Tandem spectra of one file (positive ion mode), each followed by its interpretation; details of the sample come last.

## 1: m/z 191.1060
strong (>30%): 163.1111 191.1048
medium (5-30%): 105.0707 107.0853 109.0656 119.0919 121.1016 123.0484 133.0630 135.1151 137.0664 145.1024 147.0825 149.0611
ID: Ion C12H15O2+, likely [M+H]+ of C12H14O2; structure open. RT = 6.2 min.
Structure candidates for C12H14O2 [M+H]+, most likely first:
- 0.38 Ligustilide, CCCC=C1OC(=O)C2=C1CCC=C2
- 0.09 3,4,6,7-tetramethyl-3H-1-benzofuran-2-one, Cc1cc(C)c2c(c1C)OC(=O)C2C
- 0.05 3,3,7-trimethyl-2H-1-benzofuran-5-carbaldehyde, Cc1cc(C=O)cc2c1OCC2(C)C
- 0.48 none of these
Fragment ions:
- m/z 191.1048 C12H15O2+ precursor
- m/z 163.1111 C11H15O+ (loss of CO)
- m/z 149.0611 C9H9O2+ (loss of C3H6)
- m/z 145.1024 C11H13+ (loss of CH2O2)
- m/z 135.1151 C10H15+ (loss of C2O2)
- m/z 133.0630 C9H9O+ (loss of C3H6O)
- m/z 121.1016 C9H13+ (loss of C3H2O2)
- m/z 109.0656 C7H9O+ (loss of C5H6O)
- m/z 107.0853 C8H11+ (loss of C4H4O2)
- m/z 105.0707 C8H9+ (loss of C4H6O2)

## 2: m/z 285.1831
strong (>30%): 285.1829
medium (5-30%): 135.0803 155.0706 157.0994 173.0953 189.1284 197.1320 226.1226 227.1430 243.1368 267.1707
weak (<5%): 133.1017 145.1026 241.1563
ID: Best ion formula, uncertain: C19H25O2+. RT = 6.2 min.
Fragment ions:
- m/z 285.1829 C19H25O2+ precursor
- m/z 267.1707 C19H23O+ (loss of H2O)
- m/z 243.1368 C16H19O2+ (loss of C3H6)
- m/z 241.1563 C17H21O+ (loss of C2H4O)
- m/z 227.1430 C16H19O+ (loss of C3H6O)
- m/z 197.1320 C15H17+ (loss of C4H8O2)
- m/z 189.1284 C13H17O+ (loss of C6H8O)
- m/z 173.0953 C12H13O+
- m/z 157.0994 C12H13+
- m/z 145.1026 C11H13+
- m/z 135.0803 C9H11O+
- m/z 133.1017 C10H13+

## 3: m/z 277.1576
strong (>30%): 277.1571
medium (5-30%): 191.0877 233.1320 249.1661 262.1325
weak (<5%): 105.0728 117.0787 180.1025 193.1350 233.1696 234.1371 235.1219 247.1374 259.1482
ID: Losses from the precursor: H2O to 259.1482, CO2 to 233.1696. No confident formula. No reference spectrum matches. RT = 6.2 min

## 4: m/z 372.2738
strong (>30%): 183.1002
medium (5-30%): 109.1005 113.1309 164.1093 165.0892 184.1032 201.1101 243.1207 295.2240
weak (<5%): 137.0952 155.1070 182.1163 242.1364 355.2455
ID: Ranked ion formulas (unconfirmed): C20H38NO5+ (score 0.82, explains 78%). Top candidate: [M+NH4]+ of C20H34O5. If C20H38NO5+: peaks explained: 355.2455 C20H35O5+, 295.2240 C18H31O3+, 243.1207 C12H19O5+, 242.1364 C12H20NO4+, 201.1101 C10H17O4+, 183.1002 C10H15O3+, 182.1163 C10H16NO2+, 165.0892 C10H13O2+, 155.1070 C9H15O2+, 137.0952 C9H13O+, 113.1309 C8H17+, 109.1005 C8H13+. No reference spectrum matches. RT = 6.2 min

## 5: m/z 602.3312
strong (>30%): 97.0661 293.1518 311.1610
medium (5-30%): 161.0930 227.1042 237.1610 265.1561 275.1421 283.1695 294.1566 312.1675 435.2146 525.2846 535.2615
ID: Best ion formula, uncertain: C33H48NO9+. RT = 6.2 min.
Fragment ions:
- m/z 525.2846 C31H41O7+ (loss of C2H7NO2)
- m/z 312.1675 C12H26NO8+
- m/z 311.1610 C20H23O3+
- m/z 293.1518 C20H21O2+
- m/z 283.1695 C19H23O2+
- m/z 275.1421 C20H19O+
- m/z 265.1561 C19H21O+
- m/z 237.1610 C18H21+
- m/z 227.1042 C15H15O2+
- m/z 97.0661 C6H9O+

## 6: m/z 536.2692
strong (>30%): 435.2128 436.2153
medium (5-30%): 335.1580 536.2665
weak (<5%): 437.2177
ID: Ranked ion formulas (unconfirmed): C24H42NO12+ (score 0.24, explains 100%). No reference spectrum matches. RT = 6.2 min

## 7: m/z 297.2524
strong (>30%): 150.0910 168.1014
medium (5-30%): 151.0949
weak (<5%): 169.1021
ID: Ion C17H33N2O2+, likely [M+NH4]+ of C17H29NO2; structure open. RT = 6.3 min.
Fragment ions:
- m/z 168.1014 C9H14NO2+
- m/z 150.0910 C9H12NO+

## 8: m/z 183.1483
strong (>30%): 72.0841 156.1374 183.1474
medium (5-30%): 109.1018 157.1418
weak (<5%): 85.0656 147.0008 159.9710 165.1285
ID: Ion C10H19N2O+, likely [M+H]+ of C10H18N2O; structure open. This scan alone may not settle the call. RT = 6.4 min.
Structure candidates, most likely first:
- 0.07 N-(1-cyano-2-methylpropyl)-3-methylbutanamide, CC(C)CC(=O)NC(C#N)C(C)C as [M+H]+
- 0.04 Valrocemide, CCCC(CCC)C(=O)NCC(N)=O as [M+H-H2O]+
- 0.03 N-(1-cyano-2-methylpropyl)-2,2-dimethylpropanamide, CC(C)C(C#N)NC(=O)C(C)(C)C as [M+H]+
- 0.86 none of these
Fragment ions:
- m/z 183.1474 C10H19N2O+ precursor
- m/z 156.1374 C9H18NO+ (loss of HCN)
- m/z 109.1018 C8H13+ (loss of C2H6N2O)
- m/z 85.0656 C5H9O+ (loss of C5H10N2)

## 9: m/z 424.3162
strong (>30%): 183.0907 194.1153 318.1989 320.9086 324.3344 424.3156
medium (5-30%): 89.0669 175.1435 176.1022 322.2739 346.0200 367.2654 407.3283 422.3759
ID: Best ion formula, uncertain: C23H42N3O4+. This ion alone may not settle the call. RT = 6.4 min

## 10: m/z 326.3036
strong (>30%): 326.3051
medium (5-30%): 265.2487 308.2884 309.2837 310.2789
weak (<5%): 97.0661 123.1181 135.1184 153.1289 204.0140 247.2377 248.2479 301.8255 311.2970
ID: Composition C20H40NO2+; not identified further. RT = 6.5 min

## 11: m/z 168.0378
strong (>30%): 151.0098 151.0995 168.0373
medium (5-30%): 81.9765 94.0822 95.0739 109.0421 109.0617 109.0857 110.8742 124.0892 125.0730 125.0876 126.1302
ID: Losses from the precursor: NH3 to 151.0098. No confident formula. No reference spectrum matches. RT = 6.8 min

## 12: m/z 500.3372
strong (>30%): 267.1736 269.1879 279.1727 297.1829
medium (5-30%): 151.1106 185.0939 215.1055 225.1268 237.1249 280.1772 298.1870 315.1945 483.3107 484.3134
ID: Ion C30H46NO5+, likely [M+NH4]+ of C30H42O5; structure open. This scan alone may not settle the call. RT = 6.9 min.
Fragment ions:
- m/z 483.3107 C30H43O5+ (loss of NH3)
- m/z 315.1945 C20H27O3+
- m/z 297.1829 C20H25O2+
- m/z 279.1727 C20H23O+
- m/z 269.1879 C19H25O+
- m/z 267.1736 C19H23O+
- m/z 237.1249 C17H17O+
- m/z 225.1268 C16H17O+
- m/z 215.1055 C14H15O2+
- m/z 185.0939 C13H13O+
- m/z 151.1106 C10H15O+

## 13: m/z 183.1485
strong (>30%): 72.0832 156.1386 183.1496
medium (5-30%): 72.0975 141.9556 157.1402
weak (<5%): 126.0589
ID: Ion C10H19N2O+, likely [M+H]+ of C10H18N2O; structure open. This scan alone may not settle the call. RT = 6.9 min.
Fragment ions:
- m/z 183.1496 C10H19N2O+ precursor
- m/z 156.1386 C9H18NO+ (loss of HCN)

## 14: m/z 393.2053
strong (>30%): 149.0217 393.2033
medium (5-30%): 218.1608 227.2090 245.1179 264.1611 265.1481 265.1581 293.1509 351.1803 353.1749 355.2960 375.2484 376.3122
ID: Best ion formula, uncertain: C25H29O4+. This scan alone may not settle the call. RT = 7.0 min.
Fragment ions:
- m/z 393.2033 C25H29O4+ precursor
- m/z 353.1749 C22H25O4+ (loss of C3H4)
- m/z 293.1509 C20H21O2+
- m/z 265.1581 C19H21O+
- m/z 245.1179 C15H17O3+
- m/z 149.0217 C8H5O3+

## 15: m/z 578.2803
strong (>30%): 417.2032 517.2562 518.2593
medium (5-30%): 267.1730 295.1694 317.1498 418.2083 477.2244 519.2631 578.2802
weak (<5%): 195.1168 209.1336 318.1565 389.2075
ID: Ranked ion formulas (unconfirmed): C26H44NO13+ (score 0.23, explains 97%). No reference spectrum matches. RT = 7.1 min

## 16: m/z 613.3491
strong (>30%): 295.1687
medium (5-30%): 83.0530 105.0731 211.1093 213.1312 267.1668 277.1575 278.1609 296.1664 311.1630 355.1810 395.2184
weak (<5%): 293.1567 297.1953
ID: Best ion formula, uncertain: C35H50NO8+. What was isolated is the M+1 isotope of that ion. RT = 7.1 min

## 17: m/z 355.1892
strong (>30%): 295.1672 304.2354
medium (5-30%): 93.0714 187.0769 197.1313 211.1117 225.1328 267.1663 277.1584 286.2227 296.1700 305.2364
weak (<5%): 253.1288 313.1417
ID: Losses from the precursor: C2H4O2 to 295.1672. By mass alone: 93.0714 C7H9+. No confident formula. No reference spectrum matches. RT = 7.2 min

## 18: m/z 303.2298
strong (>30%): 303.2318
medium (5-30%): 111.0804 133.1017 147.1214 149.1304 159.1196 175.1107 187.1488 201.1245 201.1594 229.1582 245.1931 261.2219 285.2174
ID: Best ion formula, uncertain: C20H31O2+. RT = 7.3 min.
Fragment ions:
- m/z 303.2318 C20H31O2+ precursor
- m/z 285.2174 C20H29O+ (loss of H2O)
- m/z 261.2219 C18H29O+ (loss of C2H2O)
- m/z 229.1582 C16H21O+ (loss of C4H10O)
- m/z 187.1488 C14H19+
- m/z 175.1107 C12H15O+
- m/z 149.1304 C11H17+
- m/z 133.1017 C10H13+
- m/z 111.0804 C7H11O+

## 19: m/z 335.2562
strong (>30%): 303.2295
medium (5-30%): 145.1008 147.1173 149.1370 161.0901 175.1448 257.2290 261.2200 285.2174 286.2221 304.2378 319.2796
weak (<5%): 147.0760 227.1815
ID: Best ion formula, uncertain: C21H35O3+. RT = 7.3 min.
Fragment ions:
- m/z 303.2295 C20H31O2+ (loss of CH4O)
- m/z 285.2174 C20H29O+ (loss of CH6O2)
- m/z 261.2200 C18H29O+ (loss of C3H6O2)
- m/z 257.2290 C19H29+ (loss of C2H6O3)
- m/z 147.1173 C11H15+
- m/z 145.1008 C11H13+

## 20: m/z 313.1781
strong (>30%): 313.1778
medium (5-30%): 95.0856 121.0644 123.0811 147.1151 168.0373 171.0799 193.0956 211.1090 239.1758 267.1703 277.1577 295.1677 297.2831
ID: Best ion formula, uncertain: C20H25O3+. RT = 7.4 min.
Fragment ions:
- m/z 313.1778 C20H25O3+ precursor
- m/z 295.1677 C20H23O2+ (loss of H2O)
- m/z 277.1577 C20H21O+ (loss of 2 H2O)
- m/z 211.1090 C15H15O+
- m/z 171.0799 C12H11O+
- m/z 147.1151 C11H15+
- m/z 123.0811 C8H11O+
- m/z 121.0644 C8H9O+
- m/z 95.0856 C7H11+

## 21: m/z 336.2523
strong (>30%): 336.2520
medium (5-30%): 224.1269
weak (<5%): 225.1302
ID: Composition C20H34NO3+; not identified further. RT = 7.4 min.
Fragment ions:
- m/z 336.2520 C20H34NO3+ precursor
- m/z 224.1269 C12H18NO3+

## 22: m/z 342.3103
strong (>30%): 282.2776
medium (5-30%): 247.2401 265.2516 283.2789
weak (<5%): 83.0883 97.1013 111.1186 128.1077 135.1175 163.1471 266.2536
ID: Ranked ion formulas (unconfirmed): C19H40N3O2+ (score 0.21, explains 72%). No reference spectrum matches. RT = 7.5 min

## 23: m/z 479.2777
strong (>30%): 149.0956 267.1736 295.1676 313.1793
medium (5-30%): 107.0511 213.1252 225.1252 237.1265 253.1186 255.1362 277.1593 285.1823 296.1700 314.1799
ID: Ion C30H39O5+, likely [M+H]+ of C30H38O5; structure open. Class: Prenol lipids. This scan alone may not settle the call. RT = 7.7 min.
Fragment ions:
- m/z 313.1793 C20H25O3+
- m/z 295.1676 C20H23O2+
- m/z 285.1823 C19H25O2+
- m/z 277.1593 C20H21O+
- m/z 267.1736 C19H23O+
- m/z 255.1362 C17H19O2+
- m/z 237.1265 C17H17O+
- m/z 225.1252 C16H17O+
- m/z 213.1252 C15H17O+
- m/z 149.0956 C10H13O+

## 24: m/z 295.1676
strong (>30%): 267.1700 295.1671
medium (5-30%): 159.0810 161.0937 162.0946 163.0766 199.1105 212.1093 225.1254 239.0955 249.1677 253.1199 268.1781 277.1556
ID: Best ion formula, uncertain: C20H23O2+. This scan alone may not settle the call. RT = 7.7 min

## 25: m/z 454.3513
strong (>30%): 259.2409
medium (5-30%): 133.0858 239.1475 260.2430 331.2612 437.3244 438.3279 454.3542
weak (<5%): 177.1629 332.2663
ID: Ion C26H48NO5+, likely [M+NH4]+ of C26H44O5; structure open. Class: Prenol lipids. RT = 7.8 min.
Structure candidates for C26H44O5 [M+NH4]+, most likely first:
- 0.10 CC(C)C1=CC2CCC3C(C)(C(=O)OCCOCCOCCO)CCCC3(C)C2CC1 (in silico)
- 0.90 none of these
Fragment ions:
- m/z 454.3542 C26H48NO5+ precursor
- m/z 437.3244 C26H45O5+ (loss of NH3)
- m/z 259.2409 C19H31+
- m/z 177.1629 C13H21+

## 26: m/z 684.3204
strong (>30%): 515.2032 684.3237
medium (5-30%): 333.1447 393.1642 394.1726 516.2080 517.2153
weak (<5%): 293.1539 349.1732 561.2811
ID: Ranked ion formulas (unconfirmed): C33H50NO14+ (score 0.14, explains 97%). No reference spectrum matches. RT = 7.8 min

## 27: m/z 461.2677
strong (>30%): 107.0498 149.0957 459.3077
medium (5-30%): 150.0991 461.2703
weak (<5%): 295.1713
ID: Best ion formula, uncertain: C30H37O4+. This ion alone may not settle the call. RT = 7.8 min.
Fragment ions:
- m/z 461.2703 C30H37O4+ precursor
- m/z 149.0957 C10H13O+
- m/z 107.0498 C7H7O+

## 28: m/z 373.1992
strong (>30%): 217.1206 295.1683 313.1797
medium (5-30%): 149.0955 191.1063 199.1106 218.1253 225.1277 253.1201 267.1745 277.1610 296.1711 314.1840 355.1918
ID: Best ion formula, uncertain: C22H29O5+. RT = 7.9 min.
Fragment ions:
- m/z 355.1918 C22H27O4+ (loss of H2O)
- m/z 313.1797 C20H25O3+ (loss of C2H4O2)
- m/z 295.1683 C20H23O2+ (loss of C2H6O3)
- m/z 277.1610 C20H21O+ (loss of C2H8O4)
- m/z 267.1745 C19H23O+
- m/z 253.1201 C17H17O2+
- m/z 225.1277 C16H17O+
- m/z 217.1206 C14H17O2+
- m/z 199.1106 C14H15O+
- m/z 191.1063 C12H15O2+
- m/z 149.0955 C10H13O+

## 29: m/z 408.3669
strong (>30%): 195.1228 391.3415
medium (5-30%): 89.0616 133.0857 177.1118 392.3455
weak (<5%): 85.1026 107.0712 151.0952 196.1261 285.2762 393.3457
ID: [M+NH4]+ of C22H46O5; a weak lead is 2-[2-[2-(2-tetradecoxyethoxy)ethoxy]ethoxy]ethanol, CCCCCCCCCCCCCCOCCOCCOCCOCCO or something close to it. Class: Organooxygen compounds. RT = 8.1 min.
Structure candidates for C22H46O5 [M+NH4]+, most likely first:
- 0.62 2-[2-[2-(2-tetradecoxyethoxy)ethoxy]ethoxy]ethanol, CCCCCCCCCCCCCCOCCOCCOCCOCCO
- 0.38 none of these
Fragment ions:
- m/z 391.3415 C22H47O5+ (loss of NH3)
- m/z 195.1228 C8H19O5+

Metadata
Source: Euphorbia segetalis
Instrument: Maxis II q-TOF
Study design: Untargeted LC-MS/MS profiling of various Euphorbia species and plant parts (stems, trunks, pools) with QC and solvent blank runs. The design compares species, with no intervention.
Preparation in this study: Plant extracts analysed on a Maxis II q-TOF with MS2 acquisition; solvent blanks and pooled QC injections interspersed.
Material: stem
Data set: Various plant parts
